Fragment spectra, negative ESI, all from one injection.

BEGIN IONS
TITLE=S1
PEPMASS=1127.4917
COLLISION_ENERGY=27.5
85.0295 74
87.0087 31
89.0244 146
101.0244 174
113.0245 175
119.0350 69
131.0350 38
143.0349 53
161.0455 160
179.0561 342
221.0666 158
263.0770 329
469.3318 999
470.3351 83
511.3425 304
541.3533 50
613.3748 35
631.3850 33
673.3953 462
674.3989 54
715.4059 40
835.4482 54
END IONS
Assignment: By mass alone: 119.0350 C4H7O4-, 113.0245 C5H5O3-, 101.0244 C4H5O3-, 89.0244 C3H5O3-, 85.0295 C4H5O2-. Possible markers: 113.0245 (hexuronic acid or hexose fragment).

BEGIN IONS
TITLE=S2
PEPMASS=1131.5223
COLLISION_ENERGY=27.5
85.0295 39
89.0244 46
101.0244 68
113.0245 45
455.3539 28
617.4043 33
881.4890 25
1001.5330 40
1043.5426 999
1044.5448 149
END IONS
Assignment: Best ion formula, uncertain: C54H83O25-. (p = 0.80).
Peaks: 89.0244 C3H5O3- | 101.0244 C4H5O3- | 113.0245 C5H5O3- | 1001.5330 C50H81O20- loss of C4H2O5 | 1043.5426 C52H83O21- loss of C2O4

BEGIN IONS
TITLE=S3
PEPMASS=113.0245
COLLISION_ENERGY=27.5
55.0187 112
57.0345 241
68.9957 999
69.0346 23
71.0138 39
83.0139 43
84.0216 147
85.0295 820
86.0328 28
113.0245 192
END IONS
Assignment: Ion C5H5O3-, likely [M-H]- of C5H6O3; structure open. (p = 0.95).
Peaks: 55.0187 C3H3O- loss of C2H2O2 | 57.0345 C3H5O- loss of C2O2 | 83.0139 C4H3O2- loss of CH2O | 85.0295 C4H5O2- loss of CO | 113.0245 C5H5O3- precursor
Candidates for C5H6O3 [M-H]-, with the chance of each: CC1=C(O)C(=O)CO1, p=0.37 | 2-hydroxypent-2-enedial, O=CCC=C(O)C=O, p=0.12 | 2-hydroxy-5-methylfuran-3-one, CC1=CC(=O)C(O)O1, p=0.04 | not listed, p=0.47

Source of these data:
Organism listed for the study: Adiantum capillus-veneris
MS platform: Q Exactive
Project: Reference metabolome of Adiantum capillus-veneris, several tissues, redundant spectra removed
